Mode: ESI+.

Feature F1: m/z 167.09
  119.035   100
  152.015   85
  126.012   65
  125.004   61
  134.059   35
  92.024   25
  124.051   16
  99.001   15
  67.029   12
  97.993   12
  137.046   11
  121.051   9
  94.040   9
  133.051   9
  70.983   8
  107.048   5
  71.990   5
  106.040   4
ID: Small ions: 121.051 C5H5N4+. It comes off at 6.3 min.

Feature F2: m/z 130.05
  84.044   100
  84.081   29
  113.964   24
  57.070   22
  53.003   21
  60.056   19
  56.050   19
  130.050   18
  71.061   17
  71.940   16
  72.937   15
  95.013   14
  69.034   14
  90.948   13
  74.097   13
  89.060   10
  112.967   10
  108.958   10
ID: Small ions: 84.044 C4H6NO+, 69.034 C4H5O+, 56.050 C3H6N+. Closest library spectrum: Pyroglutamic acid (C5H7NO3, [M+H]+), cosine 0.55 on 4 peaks; too weak to name it. It comes off at 6.3 min.

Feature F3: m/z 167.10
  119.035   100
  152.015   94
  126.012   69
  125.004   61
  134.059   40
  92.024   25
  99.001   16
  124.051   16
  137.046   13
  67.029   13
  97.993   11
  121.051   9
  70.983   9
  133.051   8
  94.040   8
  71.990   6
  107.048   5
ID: Not annotated. It comes off at 6.3 min.

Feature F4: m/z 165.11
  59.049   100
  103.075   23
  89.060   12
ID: Small ions: 89.060 C4H9O2+. It comes off at 6.4 min.

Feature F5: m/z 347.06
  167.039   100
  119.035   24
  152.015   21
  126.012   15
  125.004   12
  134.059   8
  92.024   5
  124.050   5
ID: Small ions: 119.035 C5H3N4+, 92.024 C4H2N3+. It comes off at 6.4 min.

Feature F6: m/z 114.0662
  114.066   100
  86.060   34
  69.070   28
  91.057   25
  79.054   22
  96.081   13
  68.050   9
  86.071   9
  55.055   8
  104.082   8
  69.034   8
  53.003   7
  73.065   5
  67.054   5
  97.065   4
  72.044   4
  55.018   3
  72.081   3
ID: Small ions: 97.065 C6H9O+, 86.071 C3H8N3+, 86.060 C4H8NO+, 73.065 C4H9O+, 72.044 C3H6NO+, 69.070 C5H9+, 69.034 C4H5O+, 68.050 C4H6N+, 67.054 C5H7+, 55.055 C4H7+, 55.018 C3H3O+. It comes off at 6.4 min.

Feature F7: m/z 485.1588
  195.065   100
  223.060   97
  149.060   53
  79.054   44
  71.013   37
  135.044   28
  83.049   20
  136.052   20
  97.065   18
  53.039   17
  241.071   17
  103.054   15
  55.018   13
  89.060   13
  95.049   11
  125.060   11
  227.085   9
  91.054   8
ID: Small ions: 125.060 C7H9O2+, 103.054 C8H7+, 97.065 C6H9O+, 95.049 C6H7O+, 91.054 C7H7+, 89.060 C4H9O2+, 83.049 C5H7O+, 79.054 C6H7+, 71.013 C3H3O2+, 55.018 C3H3O+, 53.039 C4H5+. It comes off at 6.4 min.

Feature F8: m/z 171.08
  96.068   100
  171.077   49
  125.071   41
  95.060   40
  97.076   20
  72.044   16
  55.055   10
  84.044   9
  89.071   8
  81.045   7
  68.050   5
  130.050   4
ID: Small ions: 55.055 C4H7+. It comes off at 6.4 min.

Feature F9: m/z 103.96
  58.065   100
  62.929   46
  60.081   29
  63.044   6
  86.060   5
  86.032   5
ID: No confident match or formula. It comes off at 6.5 min.

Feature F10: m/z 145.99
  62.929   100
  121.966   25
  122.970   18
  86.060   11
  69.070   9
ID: Likely inorganic or metal-containing ion. (p = 0.80). It comes off at 6.5 min.

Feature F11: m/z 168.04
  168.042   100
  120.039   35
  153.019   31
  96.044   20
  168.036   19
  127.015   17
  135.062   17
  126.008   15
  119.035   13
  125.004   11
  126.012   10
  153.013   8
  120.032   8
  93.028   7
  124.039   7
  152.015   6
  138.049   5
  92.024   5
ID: Small ions: 124.039 C6H6NO2+, 119.035 C5H3N4+, 96.044 C5H6NO+, 92.024 C4H2N3+. It comes off at 6.5 min.

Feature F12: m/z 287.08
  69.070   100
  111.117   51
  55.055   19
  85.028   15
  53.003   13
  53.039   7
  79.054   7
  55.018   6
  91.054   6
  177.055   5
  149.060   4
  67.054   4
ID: Small ions: 111.117 C8H15+, 91.054 C7H7+, 85.028 C4H5O2+, 79.054 C6H7+, 69.070 C5H9+, 55.055 C4H7+, 55.018 C3H3O+, 53.039 C4H5+. It comes off at 6.6 min.

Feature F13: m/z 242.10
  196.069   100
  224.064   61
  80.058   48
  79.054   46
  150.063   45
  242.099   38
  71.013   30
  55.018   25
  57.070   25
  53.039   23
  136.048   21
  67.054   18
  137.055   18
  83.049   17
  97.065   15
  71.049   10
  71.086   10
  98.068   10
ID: Small ions: 97.065 C6H9O+, 83.049 C5H7O+, 79.054 C6H7+, 71.086 C5H11+, 71.049 C4H7O+, 71.013 C3H3O2+, 67.054 C5H7+, 57.070 C4H9+, 55.018 C3H3O+, 53.039 C4H5+. It comes off at 6.6 min.

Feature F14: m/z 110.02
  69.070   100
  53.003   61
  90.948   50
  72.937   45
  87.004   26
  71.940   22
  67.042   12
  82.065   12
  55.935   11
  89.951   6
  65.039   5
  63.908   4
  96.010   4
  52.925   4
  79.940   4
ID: No confident match or formula. It comes off at 6.6 min.

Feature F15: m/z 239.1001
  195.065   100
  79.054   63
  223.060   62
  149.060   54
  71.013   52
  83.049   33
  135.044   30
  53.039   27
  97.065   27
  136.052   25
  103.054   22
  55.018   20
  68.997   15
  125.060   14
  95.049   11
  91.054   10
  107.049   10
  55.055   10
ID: Small ions: 125.060 C7H9O2+, 97.065 C6H9O+, 95.049 C6H7O+, 83.049 C5H7O+, 79.054 C6H7+, 71.013 C3H3O2+, 55.055 C4H7+, 55.018 C3H3O+, 53.039 C4H5+. It comes off at 6.7 min.

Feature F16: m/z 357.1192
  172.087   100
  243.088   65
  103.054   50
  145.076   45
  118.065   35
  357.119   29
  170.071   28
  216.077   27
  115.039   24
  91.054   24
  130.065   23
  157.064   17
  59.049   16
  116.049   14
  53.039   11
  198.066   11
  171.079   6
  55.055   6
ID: Small ions: 172.087 C10H10N3+, 170.071 C10H8N3+, 145.076 C9H9N2+, 130.065 C9H8N+, 118.065 C8H8N+, 116.049 C8H6N+, 115.039 C5H7O3+, 103.054 C8H7+, 91.054 C7H7+, 59.049 C3H7O+, 55.055 C4H7+, 53.039 C4H5+. It comes off at 6.7 min.

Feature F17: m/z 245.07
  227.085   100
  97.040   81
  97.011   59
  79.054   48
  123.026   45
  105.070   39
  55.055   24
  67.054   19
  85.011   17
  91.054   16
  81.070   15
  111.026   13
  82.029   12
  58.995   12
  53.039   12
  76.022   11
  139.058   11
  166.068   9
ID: Small ions: 105.070 C8H9+, 97.040 C4H5N2O+, 91.054 C7H7+, 82.029 C4H4NO+, 81.070 C6H9+, 79.054 C6H7+, 67.054 C5H7+, 55.055 C4H7+, 53.039 C4H5+. It comes off at 6.7 min.

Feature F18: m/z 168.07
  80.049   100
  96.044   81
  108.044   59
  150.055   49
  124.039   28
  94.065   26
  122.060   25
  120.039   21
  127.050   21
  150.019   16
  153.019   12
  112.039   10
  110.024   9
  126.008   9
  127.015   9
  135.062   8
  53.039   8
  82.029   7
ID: Small ions: 94.065 C6H8N+. It comes off at 6.7 min.

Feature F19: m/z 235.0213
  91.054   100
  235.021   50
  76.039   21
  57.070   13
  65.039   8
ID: Small ions: 76.039 C2H6NO2+, 65.039 C5H5+. It comes off at 6.7 min.

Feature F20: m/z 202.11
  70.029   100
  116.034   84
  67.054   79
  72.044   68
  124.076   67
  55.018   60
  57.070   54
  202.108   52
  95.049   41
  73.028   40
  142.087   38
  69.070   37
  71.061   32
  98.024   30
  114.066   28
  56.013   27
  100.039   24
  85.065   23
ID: Small ions: 71.061 C3H7N2+, 69.070 C5H9+, 67.054 C5H7+, 57.070 C4H9+. It comes off at 6.8 min.

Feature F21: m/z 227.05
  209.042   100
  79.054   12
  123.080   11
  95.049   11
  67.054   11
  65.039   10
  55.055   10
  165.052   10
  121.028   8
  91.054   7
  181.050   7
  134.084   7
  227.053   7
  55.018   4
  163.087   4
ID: Small ions: 123.080 C8H11O+, 95.049 C6H7O+, 91.054 C7H7+, 79.054 C6H7+, 67.054 C5H7+, 65.039 C5H5+, 55.055 C4H7+. It comes off at 6.8 min.

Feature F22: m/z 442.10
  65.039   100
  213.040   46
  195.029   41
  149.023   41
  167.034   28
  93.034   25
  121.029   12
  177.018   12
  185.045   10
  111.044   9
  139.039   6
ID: Small ions: 139.039 C7H7O3+, 111.044 C6H7O2+, 93.034 C6H5O+, 65.039 C5H5+. It comes off at 6.8 min.

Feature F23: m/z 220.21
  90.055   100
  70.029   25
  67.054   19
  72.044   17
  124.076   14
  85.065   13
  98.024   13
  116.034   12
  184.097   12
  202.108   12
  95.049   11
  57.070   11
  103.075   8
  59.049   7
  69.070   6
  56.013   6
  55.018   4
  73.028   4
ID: Unassigned. It comes off at 6.8 min.

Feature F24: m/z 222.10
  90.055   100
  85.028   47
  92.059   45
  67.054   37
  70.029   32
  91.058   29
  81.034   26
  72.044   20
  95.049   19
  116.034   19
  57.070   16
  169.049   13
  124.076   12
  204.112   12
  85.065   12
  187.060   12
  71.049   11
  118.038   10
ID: Small ions: 90.055 C3H8NO2+, 85.065 C5H9O+, 85.028 C4H5O2+, 72.044 C3H6NO+, 71.049 C4H7O+, 70.029 C3H4NO+, 67.054 C5H7+, 57.070 C4H9+. It comes off at 6.8 min.

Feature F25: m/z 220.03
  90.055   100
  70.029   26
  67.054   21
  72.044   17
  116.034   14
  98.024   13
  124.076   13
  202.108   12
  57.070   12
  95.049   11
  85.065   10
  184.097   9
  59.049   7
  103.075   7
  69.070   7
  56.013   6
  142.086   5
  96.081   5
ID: Not annotated. It comes off at 6.8 min.

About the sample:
MS platform: Q Exactive
Method: MS/MS fragmentation, positive mode
Material: metabolite standard mixture 2 (amino acids, organic acids, sugars, lactones, carnitine, choline)
Run type: standard
Project: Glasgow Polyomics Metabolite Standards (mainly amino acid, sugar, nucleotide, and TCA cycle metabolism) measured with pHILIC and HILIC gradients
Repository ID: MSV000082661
